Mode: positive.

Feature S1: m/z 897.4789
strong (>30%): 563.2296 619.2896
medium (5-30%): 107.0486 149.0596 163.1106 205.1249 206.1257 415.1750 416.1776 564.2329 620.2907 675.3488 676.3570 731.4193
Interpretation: Ion formula probably C53H69O12+. Confidence 0.57. It comes off at 581 s.
Structure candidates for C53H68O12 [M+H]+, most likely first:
  CC(C)(C)c1cc(CCC(=O)OCC(COC(=O)CCc2ccc(O)cc2)(COC(=O)CCc2ccc(O)cc2)COC(=O)CCc2cc(C(C)(C)C)c(O)c(C(C)(C)C)c2)ccc1O (in silico) (14%)
  none of these (86%)

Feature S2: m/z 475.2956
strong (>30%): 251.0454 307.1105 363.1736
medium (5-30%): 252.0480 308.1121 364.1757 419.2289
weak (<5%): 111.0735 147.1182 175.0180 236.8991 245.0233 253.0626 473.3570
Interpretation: Likely formula C28H43O4P ([M+H]+, ion C28H44O4P+). Class: Organic phosphoric acids and derivatives. Confidence 0.89. It comes off at 428 s.
Structure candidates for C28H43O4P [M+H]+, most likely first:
  bis(2,4-ditert-butylphenyl) hydrogen phosphate, CC(C)(C)c1ccc(OP(=O)(O)Oc2ccc(C(C)(C)C)cc2C(C)(C)C)c(C(C)(C)C)c1 (30%)
  bis(2,6-ditert-butylphenyl) hydrogen phosphate, CC(C)(C)c1cccc(C(C)(C)C)c1OP(=O)(O)Oc1c(C(C)(C)C)cccc1C(C)(C)C (7%)
  CC(C)(C)CC(C)(C)c1ccc(OP(=O)(O)Oc2ccc(C(C)(C)CC(C)(C)C)cc2)cc1 (4%)
  bis(3,5-ditert-butylphenyl) hydrogen phosphate, CC(C)(C)c1cc(OP(=O)(O)Oc2cc(C(C)(C)C)cc(C(C)(C)C)c2)cc(C(C)(C)C)c1 (3%)
  none of these (56%)

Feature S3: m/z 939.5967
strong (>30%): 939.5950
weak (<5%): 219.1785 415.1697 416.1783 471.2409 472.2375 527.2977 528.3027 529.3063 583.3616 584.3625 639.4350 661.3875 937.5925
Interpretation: Ion formula probably C56H84NaO10+. Confidence 0.57. It comes off at 524 s.
Structure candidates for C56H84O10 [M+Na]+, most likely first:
  CC(C)(C)c1cc(CCC(=O)OCC(CO)(COC(=O)CCc2cc(C(C)(C)C)c(O)c(C(C)(C)C)c2)COC(=O)CCc2cc(C(C)(C)C)c(O)c(C(C)(C)C)c2)cc(C(C)(C)C)c1O (38%)
  none of these (62%)

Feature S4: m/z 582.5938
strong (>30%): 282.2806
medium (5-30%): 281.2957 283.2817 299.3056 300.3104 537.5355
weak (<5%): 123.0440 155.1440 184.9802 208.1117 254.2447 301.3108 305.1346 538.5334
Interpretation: [M+NH4]+ of C36H72N2O2; a weak lead is N-[2-(hexadecanoylamino)ethyl]octadecanamide, CCCCCCCCCCCCCCCCCC(=O)NCCNC(=O)CCCCCCCCCCCCCCC or something close to it. Confidence 0.70. It comes off at 629 s.
Structure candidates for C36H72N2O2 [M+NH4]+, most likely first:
  N-[2-(hexadecanoylamino)ethyl]octadecanamide, CCCCCCCCCCCCCCCCCC(=O)NCCNC(=O)CCCCCCCCCCCCCCC (70%)
  none of these (30%)

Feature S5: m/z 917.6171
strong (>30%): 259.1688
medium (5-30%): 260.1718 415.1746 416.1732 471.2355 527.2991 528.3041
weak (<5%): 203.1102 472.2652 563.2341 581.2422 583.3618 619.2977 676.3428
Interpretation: [M+H]+ of C56H84O10, probably CC(C)(C)c1cc(CCC(=O)OCC(CO)(COC(=O)CCc2cc(C(C)(C)C)c(O)c(C(C)(C)C)c2)COC(=O)CCc2cc(C(C)(C)C)c(O)c(C(C)(C)C)c2)cc(C(C)(C)C)c1O. Confidence 0.71. It comes off at 525 s.
Structure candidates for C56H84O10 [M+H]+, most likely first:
  CC(C)(C)c1cc(CCC(=O)OCC(CO)(COC(=O)CCc2cc(C(C)(C)C)c(O)c(C(C)(C)C)c2)COC(=O)CCc2cc(C(C)(C)C)c(O)c(C(C)(C)C)c2)cc(C(C)(C)C)c1O (71%)
  none of these (29%)

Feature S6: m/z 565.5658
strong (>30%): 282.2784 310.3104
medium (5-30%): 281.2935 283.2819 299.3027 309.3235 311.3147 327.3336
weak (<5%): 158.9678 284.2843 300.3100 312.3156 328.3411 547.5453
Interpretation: Likely N-[2-(hexadecanoylamino)ethyl]octadecanamide, CCCCCCCCCCCCCCCCCC(=O)NCCNC(=O)CCCCCCCCCCCCCCC or a close isomer (C36H72N2O2, [M+H]+). Class: Fatty Acyls. This scan alone may not settle the call. Confidence 0.74. It comes off at 692 s.
Structure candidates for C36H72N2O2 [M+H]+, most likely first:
  N-[2-(hexadecanoylamino)ethyl]octadecanamide, CCCCCCCCCCCCCCCCCC(=O)NCCNC(=O)CCCCCCCCCCCCCCC (74%)
  none of these (26%)

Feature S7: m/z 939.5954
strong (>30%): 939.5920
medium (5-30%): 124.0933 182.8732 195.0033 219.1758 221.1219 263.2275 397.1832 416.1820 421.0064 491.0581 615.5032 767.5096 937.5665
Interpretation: Ion formula probably C56H84NaO10+. This ion alone may not settle the call. It comes off at 526 s.

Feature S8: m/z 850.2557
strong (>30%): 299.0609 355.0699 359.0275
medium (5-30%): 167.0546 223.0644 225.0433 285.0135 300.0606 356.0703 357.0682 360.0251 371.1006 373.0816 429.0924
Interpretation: Reads as siloxane background ion. Confidence 0.95. It comes off at 566 s.

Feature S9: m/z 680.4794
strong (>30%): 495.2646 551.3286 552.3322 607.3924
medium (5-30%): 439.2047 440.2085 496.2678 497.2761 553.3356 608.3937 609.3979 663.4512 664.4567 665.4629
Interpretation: [M+NH4]+ of C42H63O4P, probably Tris(2,4-di-tert-butylphenyl)phosphate, CC(C)(C)c1ccc(OP(=O)(Oc2ccc(C(C)(C)C)cc2C(C)(C)C)Oc2ccc(C(C)(C)C)cc2C(C)(C)C)c(C(C)(C)C)c1. Class: Organic phosphoric acids and derivatives. Confidence 0.80. It comes off at 616 s.
Structure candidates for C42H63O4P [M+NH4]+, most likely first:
  Tris(2,4-di-tert-butylphenyl)phosphate, CC(C)(C)c1ccc(OP(=O)(Oc2ccc(C(C)(C)C)cc2C(C)(C)C)Oc2ccc(C(C)(C)C)cc2C(C)(C)C)c(C(C)(C)C)c1 (80%)
  none of these (20%)

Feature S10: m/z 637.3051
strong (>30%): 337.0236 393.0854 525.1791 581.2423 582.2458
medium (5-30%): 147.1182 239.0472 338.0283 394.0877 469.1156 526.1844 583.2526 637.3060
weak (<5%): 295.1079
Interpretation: Losses from the precursor: C4H8 to 581.2423. Ion formula probably C33H51O8P2+. Confidence 0.58. It comes off at 451 s.

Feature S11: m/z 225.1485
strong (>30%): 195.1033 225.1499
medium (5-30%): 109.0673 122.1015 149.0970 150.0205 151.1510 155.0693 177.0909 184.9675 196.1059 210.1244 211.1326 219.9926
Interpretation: Ion formula probably C13H21O3+. Confidence 0.54. It comes off at 283 s.

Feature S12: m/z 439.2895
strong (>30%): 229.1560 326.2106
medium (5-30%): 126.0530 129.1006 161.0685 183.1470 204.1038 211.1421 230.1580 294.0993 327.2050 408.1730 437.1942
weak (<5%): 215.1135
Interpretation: Likely formula C22H38N4O5 ([M+H]+, ion C22H39N4O5+). Class: Polypeptides. This scan alone may not settle the call. Confidence 0.91. It comes off at 189 s.
Structure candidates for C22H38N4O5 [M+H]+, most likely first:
  CC(C)CC(N)C(=O)N1CCCC1C(=O)N1CCCC1C(=O)NC(CC(C)C)C(=O)O (11%)
  CCC(C)C(N)C(=O)N1CCCC1C(=O)N1CCCC1C(=O)NC(CC(C)C)C(=O)O (in silico) (6%)
  CCC(C)C(N)C(=O)N1CCCC1C(=O)N1CCCC1C(=O)NC(C(=O)O)C(C)CC (in silico) (5%)
  CCC(C)C(NC(=O)C1CCCN1C(=O)C1CCCN1C(=O)C(N)CC(C)C)C(=O)O (in silico) (3%)
  none of these (75%)

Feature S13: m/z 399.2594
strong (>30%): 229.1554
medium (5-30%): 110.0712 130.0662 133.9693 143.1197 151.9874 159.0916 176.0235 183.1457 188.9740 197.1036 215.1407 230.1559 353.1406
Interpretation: Ion formula probably C19H35N4O5+. Confidence 0.53. It comes off at 188 s.
Structure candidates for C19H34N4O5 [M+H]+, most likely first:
  CCC(C)C(NC(=O)C1CCCN1C(=O)C(NC(=O)C(C)N)C(C)C)C(=O)O (22%)
  none of these (78%)

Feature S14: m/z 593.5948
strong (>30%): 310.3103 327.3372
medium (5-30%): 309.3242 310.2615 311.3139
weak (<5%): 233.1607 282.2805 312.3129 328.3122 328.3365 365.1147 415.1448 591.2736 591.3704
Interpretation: Likely CCCCCCCCCCCCCCCCCC(=O)NCCNC(=O)CCCCCCCCCCCCCCCCC or a close isomer (C38H76N2O2, [M+H]+). Class: Fatty Acyls. Confidence 0.72. It comes off at 572 s.
Structure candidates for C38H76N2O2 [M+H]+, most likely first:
  CCCCCCCCCCCCCCCCCC(=O)NCCNC(=O)CCCCCCCCCCCCCCCCC (72%)
  none of these (28%)

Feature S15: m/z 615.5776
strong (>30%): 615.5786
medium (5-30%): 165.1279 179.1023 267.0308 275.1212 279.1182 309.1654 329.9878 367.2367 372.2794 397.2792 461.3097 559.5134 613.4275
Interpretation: The ion is C38H76N2NaO2+. This ion alone may not settle the call. It comes off at 574 s.

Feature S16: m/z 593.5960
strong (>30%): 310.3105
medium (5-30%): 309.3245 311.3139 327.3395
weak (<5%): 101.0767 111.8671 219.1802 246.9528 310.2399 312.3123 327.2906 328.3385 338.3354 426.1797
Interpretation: Likely CCCCCCCCCCCCCCCCCC(=O)NCCNC(=O)CCCCCCCCCCCCCCCCC or a close isomer (C38H76N2O2, [M+H]+). Confidence 0.73. It comes off at 575 s.
Structure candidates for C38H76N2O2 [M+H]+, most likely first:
  CCCCCCCCCCCCCCCCCC(=O)NCCNC(=O)CCCCCCCCCCCCCCCCC (73%)
  none of these (27%)

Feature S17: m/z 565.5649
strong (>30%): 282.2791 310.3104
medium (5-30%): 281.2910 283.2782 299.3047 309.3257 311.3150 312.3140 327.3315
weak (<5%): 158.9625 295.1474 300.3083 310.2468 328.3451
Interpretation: Likely N-[2-(hexadecanoylamino)ethyl]octadecanamide, CCCCCCCCCCCCCCCCCC(=O)NCCNC(=O)CCCCCCCCCCCCCCC or a close isomer (C36H72N2O2, [M+H]+). Class: Fatty Acyls. Confidence 0.72. It comes off at 691 s.
Structure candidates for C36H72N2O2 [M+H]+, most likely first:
  N-[2-(hexadecanoylamino)ethyl]octadecanamide, CCCCCCCCCCCCCCCCCC(=O)NCCNC(=O)CCCCCCCCCCCCCCC (72%)
  none of these (28%)

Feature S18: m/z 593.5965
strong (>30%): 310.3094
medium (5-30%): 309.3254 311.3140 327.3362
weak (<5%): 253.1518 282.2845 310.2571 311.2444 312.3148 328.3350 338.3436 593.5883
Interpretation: Likely CCCCCCCCCCCCCCCCCC(=O)NCCNC(=O)CCCCCCCCCCCCCCCCC or a close isomer (C38H76N2O2, [M+H]+). Class: Fatty Acyls. Confidence 0.75. It comes off at 579 s.
Structure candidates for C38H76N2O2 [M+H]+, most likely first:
  CCCCCCCCCCCCCCCCCC(=O)NCCNC(=O)CCCCCCCCCCCCCCCCC (75%)
  none of these (25%)

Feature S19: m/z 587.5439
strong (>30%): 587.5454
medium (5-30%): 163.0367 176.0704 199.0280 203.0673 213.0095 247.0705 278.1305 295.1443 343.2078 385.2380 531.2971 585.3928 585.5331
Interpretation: Ion formula probably C36H72N2NaO2+. This ion alone may not settle the call. It comes off at 684 s.

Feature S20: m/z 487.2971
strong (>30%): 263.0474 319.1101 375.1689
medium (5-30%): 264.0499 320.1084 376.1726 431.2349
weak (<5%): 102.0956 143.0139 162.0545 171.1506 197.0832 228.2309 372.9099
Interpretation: Ion formula probably C29H44O4P+. Confidence 0.85. It comes off at 410 s.

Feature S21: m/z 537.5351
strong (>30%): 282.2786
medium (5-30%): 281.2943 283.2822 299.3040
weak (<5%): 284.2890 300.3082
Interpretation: [M+H]+ of C34H68N2O2; a weak lead is N-[2-(hexadecanoylamino)ethyl]hexadecanamide, CCCCCCCCCCCCCCCC(=O)NCCNC(=O)CCCCCCCCCCCCCCC or something close to it. Class: Fatty Acyls. Confidence 0.68. It comes off at 627 s.
Structure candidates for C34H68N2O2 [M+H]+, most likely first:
  N-[2-(hexadecanoylamino)ethyl]hexadecanamide, CCCCCCCCCCCCCCCC(=O)NCCNC(=O)CCCCCCCCCCCCCCC (68%)
  none of these (32%)

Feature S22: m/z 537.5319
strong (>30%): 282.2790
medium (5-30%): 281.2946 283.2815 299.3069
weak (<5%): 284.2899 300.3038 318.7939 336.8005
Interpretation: [M+H]+ of C34H68N2O2; a weak lead is N-[2-(hexadecanoylamino)ethyl]hexadecanamide, CCCCCCCCCCCCCCCC(=O)NCCNC(=O)CCCCCCCCCCCCCCC or something close to it. Class: Fatty Acyls. Confidence 0.68. It comes off at 625 s.
Structure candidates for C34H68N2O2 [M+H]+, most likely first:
  N-[2-(hexadecanoylamino)ethyl]hexadecanamide, CCCCCCCCCCCCCCCC(=O)NCCNC(=O)CCCCCCCCCCCCCCC (68%)
  none of these (32%)

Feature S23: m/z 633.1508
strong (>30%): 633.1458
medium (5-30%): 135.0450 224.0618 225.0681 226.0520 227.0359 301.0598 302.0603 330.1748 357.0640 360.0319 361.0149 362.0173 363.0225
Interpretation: Reads as siloxane background ion. This scan alone may not settle the call. Confidence 0.93. It comes off at 491 s.

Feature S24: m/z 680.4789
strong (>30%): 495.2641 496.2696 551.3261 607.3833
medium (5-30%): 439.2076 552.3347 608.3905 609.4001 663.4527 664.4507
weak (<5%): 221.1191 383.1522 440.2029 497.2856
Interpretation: Losses from the precursor: NH3 to 663.4527. [M+NH4]+ of C42H63O4P, probably Tris(2,4-di-tert-butylphenyl)phosphate, CC(C)(C)c1ccc(OP(=O)(Oc2ccc(C(C)(C)C)cc2C(C)(C)C)Oc2ccc(C(C)(C)C)cc2C(C)(C)C)c(C(C)(C)C)c1. Class: Organic phosphoric acids and derivatives. Confidence 0.76. It comes off at 618 s.
Structure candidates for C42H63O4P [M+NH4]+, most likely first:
  Tris(2,4-di-tert-butylphenyl)phosphate, CC(C)(C)c1ccc(OP(=O)(Oc2ccc(C(C)(C)C)cc2C(C)(C)C)Oc2ccc(C(C)(C)C)cc2C(C)(C)C)c(C(C)(C)C)c1 (76%)
  none of these (24%)

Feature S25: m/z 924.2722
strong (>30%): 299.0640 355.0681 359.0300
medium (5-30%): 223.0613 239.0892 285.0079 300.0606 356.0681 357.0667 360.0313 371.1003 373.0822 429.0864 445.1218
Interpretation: Reads as siloxane background ion. Confidence 0.95. It comes off at 595 s.

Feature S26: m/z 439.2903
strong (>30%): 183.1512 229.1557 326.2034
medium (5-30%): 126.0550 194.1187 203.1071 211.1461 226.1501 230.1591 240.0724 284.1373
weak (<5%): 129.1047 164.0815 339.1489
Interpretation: Ion formula probably C22H39N4O5+. Confidence 0.53. It comes off at 191 s.

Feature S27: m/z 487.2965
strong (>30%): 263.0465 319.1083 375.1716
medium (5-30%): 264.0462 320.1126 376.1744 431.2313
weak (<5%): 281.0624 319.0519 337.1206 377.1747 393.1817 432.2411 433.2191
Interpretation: [M+H]+ of C29H43O4P; best candidate, uncertain: CC(C)(C)c1cc2c(c(C(C)(C)C)c1)OP(=O)(O)Oc1c(cc(C(C)(C)C)cc1C(C)(C)C)C2. Class: Organic phosphoric acids and derivatives. Confidence 0.52. It comes off at 413 s.
Structure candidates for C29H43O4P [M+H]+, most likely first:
  CC(C)(C)c1cc2c(c(C(C)(C)C)c1)OP(=O)(O)Oc1c(cc(C(C)(C)C)cc1C(C)(C)C)C2 (52%)
  CC(C)(C)c1ccc2c(C(C)(C)C)c1Cc1c(C(C)(C)C)ccc(c1C(C)(C)C)OP(=O)(O)O2 (4%)
  COP1(=O)Oc2c(cc(C(C)(C)C)cc2C(C)(C)C)-c2cc(C(C)(C)C)cc(C(C)(C)C)c2O1 (4%)
  CC(C)(C)c1cc2c(c(C(C)(C)C)c1)Cc1c(cc(C(C)(C)C)cc1C(C)(C)C)OP(=O)(O)O2 (4%)
  none of these (36%)

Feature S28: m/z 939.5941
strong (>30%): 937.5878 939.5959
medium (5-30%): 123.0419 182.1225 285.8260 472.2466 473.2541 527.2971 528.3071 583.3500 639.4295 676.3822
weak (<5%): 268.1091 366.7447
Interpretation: Ion formula probably C56H84NaO10+. This ion alone may not settle the call. It comes off at 525 s.

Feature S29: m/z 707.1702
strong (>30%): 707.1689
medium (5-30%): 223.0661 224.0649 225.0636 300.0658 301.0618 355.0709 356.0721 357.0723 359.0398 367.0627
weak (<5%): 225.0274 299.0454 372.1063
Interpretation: Reads as siloxane background ion. This scan alone may not settle the call. Confidence 0.93. It comes off at 520 s.

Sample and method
Instrument: maXis
Run type: blank
Title: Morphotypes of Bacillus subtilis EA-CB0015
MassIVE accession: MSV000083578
